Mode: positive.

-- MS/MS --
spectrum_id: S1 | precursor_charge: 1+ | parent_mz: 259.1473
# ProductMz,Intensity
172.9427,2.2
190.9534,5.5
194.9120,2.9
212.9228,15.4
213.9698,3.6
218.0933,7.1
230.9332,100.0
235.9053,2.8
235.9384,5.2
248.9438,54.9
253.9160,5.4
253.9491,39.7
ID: Likely inorganic or metal-containing ion. (p = 0.80). Eluted at 14.5 min. CE 35.

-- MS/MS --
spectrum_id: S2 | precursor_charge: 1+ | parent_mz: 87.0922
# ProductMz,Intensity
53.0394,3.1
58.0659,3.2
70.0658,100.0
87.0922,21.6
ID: Ion C4H11N2+, likely [M+H]+ of C4H10N2; structure open. (p = 0.85). Eluted at 14.5 min. CE 35.
Annotated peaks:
- 70.0658 C4H8N+
- 87.0922 C4H11N2+ (precursor)
Chance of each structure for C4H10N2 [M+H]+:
- 2-methylprop-1-ene-1,1-diamine, CC(C)=C(N)N, p=11%
- 1-imino-2-methylpropan-2-amine, CC(C)(N)C=N, p=4%
- but-3-ene-1,1-diamine, C=CCC(N)N, p=4%
- 2-(methylideneamino)propan-2-amine, C=NC(C)(C)N, p=4%
- pyrrolidin-3-amine, NC1CCNC1, p=3%
- not listed, p=74%

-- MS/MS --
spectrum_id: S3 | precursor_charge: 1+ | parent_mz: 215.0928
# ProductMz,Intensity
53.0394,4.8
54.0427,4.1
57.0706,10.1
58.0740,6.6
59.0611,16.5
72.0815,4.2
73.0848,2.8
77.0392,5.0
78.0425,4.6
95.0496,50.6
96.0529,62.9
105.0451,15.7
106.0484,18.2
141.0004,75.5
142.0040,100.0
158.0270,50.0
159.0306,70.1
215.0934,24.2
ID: Precursor loses C4H8 to 159.0306. By mass alone: 105.0451 C6H5N2+, 95.0496 C6H7O+. Eluted at 14.5 min. CE 35.

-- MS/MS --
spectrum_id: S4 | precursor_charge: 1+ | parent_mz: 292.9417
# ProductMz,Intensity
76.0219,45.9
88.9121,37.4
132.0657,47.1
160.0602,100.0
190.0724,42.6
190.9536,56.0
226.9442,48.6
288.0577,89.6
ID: Likely inorganic or metal-containing ion. This scan alone may not settle the call. (p = 0.78). Eluted at 14.5 min. CE 35.

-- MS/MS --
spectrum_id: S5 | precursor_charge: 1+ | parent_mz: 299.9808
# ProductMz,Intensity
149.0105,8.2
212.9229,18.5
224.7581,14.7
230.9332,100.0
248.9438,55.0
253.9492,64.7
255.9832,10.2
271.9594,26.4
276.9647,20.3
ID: Likely inorganic or metal-containing ion. (p = 0.80). Eluted at 14.5 min. CE 35.

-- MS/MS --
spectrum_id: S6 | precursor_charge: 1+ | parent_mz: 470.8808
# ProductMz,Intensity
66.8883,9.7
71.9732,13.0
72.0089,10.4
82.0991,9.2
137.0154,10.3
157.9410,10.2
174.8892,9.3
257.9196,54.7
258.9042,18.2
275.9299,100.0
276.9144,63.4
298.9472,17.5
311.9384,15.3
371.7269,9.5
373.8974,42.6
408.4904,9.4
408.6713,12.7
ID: Likely inorganic or metal-containing ion. (p = 0.80). Eluted at 14.5 min. CE 35.

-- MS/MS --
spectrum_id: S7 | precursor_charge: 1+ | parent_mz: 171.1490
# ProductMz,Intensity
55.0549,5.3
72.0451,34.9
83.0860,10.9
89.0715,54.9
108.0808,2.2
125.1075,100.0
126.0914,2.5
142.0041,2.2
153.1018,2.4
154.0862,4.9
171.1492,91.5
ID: Ion C9H19N2O+, likely [M+H]+ of C9H18N2O; structure open. This scan alone may not settle the call. (p = 0.79). Eluted at 14.6 min. CE 35.
Annotated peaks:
- 55.0549 C4H7+
- 72.0451 C3H6NO+
- 83.0860 C6H11+
- 89.0715 C3H9N2O+
- 125.1075 C7H13N2+
- 171.1492 C9H19N2O+ (precursor)

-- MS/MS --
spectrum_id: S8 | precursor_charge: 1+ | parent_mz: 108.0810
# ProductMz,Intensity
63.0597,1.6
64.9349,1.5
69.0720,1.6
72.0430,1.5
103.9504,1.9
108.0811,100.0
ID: Ion formula probably C7H10N+. May be an in-source fragment. Eluted at 14.6 min. CE 35.

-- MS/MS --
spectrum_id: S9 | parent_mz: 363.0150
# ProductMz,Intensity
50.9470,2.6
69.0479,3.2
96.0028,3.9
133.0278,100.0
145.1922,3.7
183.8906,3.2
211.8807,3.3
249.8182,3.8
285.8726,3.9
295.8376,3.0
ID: Candidate ion formulas, none certain: C15H6F3N4O2S+ (score 0.18, explains 45%). Eluted at 14.7 min. CE 35.

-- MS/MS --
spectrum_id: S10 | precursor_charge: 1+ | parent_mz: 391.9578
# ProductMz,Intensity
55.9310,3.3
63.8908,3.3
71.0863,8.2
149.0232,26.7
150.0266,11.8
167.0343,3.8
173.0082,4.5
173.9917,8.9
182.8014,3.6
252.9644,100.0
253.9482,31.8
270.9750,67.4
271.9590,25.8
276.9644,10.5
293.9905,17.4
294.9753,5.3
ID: Likely inorganic or metal-containing ion. (p = 0.80). Eluted at 14.7 min. CE 35.

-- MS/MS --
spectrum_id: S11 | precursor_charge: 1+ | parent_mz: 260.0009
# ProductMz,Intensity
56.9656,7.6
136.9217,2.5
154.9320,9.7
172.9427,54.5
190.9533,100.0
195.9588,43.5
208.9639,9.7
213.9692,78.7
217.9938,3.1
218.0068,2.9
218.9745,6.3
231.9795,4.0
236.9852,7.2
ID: Likely inorganic or metal-containing ion. (p = 0.80). Eluted at 14.7 min. CE 35.

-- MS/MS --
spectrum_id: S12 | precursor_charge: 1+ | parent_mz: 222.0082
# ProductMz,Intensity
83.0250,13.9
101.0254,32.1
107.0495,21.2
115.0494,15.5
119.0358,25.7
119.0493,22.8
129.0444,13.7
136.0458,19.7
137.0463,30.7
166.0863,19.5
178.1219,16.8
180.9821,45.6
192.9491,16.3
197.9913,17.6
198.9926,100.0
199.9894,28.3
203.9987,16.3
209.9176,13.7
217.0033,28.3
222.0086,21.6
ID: Likely iron adduct ion: FeC8H10N2O2+. (p = 0.51). Eluted at 14.7 min. CE 35.

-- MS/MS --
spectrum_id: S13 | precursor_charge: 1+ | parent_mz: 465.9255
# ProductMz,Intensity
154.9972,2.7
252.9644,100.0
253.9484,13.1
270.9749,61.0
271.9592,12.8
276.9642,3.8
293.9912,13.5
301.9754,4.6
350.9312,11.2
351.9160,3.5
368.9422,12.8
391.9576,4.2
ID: Likely inorganic or metal-containing ion. (p = 0.80). Eluted at 14.7 min. CE 35.

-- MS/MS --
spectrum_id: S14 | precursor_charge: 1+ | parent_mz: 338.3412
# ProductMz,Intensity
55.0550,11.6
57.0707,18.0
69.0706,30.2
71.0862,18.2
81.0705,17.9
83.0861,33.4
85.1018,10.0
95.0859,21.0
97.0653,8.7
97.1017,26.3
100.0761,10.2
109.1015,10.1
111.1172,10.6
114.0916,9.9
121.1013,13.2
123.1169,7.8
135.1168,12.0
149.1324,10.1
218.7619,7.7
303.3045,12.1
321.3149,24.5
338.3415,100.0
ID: Ion C22H44NO+, likely [M+H]+ of C22H43NO; structure open. Class: Fatty Acyls. (p = 0.94). Eluted at 14.7 min. CE 35.
Annotated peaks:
- 55.0550 C4H7+
- 57.0707 C4H9+
- 69.0706 C5H9+
- 71.0862 C5H11+
- 81.0705 C6H9+
- 83.0861 C6H11+
- 85.1018 C6H13+
- 95.0859 C7H11+
- 97.0653 C6H9O+
- 97.1017 C7H13+
- 100.0761 C5H10NO+
- 109.1015 C8H13+
- 111.1172 C8H15+
- 114.0916 C6H12NO+
- 121.1013 C9H13+
- 123.1169 C9H15+
- 135.1168 C10H15+
- 149.1324 C11H17+
- 303.3045 C22H39+
- 338.3415 C22H44NO+ (precursor)

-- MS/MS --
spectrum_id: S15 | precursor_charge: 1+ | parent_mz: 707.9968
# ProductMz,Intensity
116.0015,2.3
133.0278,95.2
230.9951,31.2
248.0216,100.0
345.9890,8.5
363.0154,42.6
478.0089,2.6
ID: Unassigned. Eluted at 14.7 min. CE 35.

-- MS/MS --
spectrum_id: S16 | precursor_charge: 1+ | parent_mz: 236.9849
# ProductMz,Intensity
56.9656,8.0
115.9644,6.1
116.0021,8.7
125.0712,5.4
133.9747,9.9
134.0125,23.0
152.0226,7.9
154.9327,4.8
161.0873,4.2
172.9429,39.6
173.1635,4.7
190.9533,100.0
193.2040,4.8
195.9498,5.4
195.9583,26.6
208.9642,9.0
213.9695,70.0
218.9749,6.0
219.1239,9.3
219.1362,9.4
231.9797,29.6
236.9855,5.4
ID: Likely inorganic or metal-containing ion. (p = 0.80). Eluted at 14.7 min. CE 35.

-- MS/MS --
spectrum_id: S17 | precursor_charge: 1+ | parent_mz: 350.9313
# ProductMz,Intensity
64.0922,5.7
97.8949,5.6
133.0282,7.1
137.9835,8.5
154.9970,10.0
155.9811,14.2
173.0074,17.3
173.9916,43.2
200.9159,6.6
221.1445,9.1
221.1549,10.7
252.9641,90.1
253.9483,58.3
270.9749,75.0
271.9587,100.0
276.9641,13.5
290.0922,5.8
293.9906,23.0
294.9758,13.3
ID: Likely inorganic or metal-containing ion. (p = 0.80). Eluted at 14.8 min. CE 35.

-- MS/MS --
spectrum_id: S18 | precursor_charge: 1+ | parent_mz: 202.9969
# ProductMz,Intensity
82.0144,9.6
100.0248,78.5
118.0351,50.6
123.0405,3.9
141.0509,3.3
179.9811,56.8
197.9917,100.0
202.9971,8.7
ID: Likely magnesium adduct ion: MgC4H7N2O4S+. (p = 0.50). Eluted at 14.8 min. CE 35.

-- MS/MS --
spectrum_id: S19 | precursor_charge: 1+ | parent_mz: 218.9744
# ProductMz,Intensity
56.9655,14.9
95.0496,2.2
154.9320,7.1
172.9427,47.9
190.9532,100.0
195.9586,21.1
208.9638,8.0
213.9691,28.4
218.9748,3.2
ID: Likely inorganic or metal-containing ion. (p = 0.80). Eluted at 14.8 min. CE 35.

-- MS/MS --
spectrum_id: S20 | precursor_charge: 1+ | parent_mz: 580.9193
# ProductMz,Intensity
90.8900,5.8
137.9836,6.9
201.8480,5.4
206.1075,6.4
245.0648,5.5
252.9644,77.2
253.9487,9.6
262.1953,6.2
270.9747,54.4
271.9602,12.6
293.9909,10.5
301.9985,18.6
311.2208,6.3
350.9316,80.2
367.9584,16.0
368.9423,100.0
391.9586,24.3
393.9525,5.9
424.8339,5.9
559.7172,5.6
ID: Likely inorganic or metal-containing ion. (p = 0.80). Eluted at 14.8 min. CE 35.

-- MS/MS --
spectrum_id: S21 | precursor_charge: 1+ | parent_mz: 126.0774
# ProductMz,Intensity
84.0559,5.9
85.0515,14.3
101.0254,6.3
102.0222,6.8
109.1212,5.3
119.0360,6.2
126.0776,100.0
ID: Composition C4H8N5+; not identified further. Eluted at 14.9 min. CE 35.

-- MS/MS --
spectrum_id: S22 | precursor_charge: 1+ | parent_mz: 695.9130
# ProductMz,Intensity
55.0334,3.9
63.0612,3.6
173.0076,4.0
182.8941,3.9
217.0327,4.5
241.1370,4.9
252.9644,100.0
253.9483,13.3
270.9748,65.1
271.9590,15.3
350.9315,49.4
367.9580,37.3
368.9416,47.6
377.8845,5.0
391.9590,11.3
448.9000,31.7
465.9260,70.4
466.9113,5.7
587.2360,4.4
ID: Likely inorganic or metal-containing ion. (p = 0.80). Eluted at 15.0 min. CE 35.

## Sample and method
Acquired on: Q Exactive
Sample metadata: treatment: 13C7,15N-labelled homarine; time: 6 hours; setting: Puget Sound seawater, 8 m depth, summer; material: marine particulate matter on filter; dose: 90 nM; method: HILIC positive mode DDA; latitude and longitude as deposited: 48.15 N, 123.01 W
Data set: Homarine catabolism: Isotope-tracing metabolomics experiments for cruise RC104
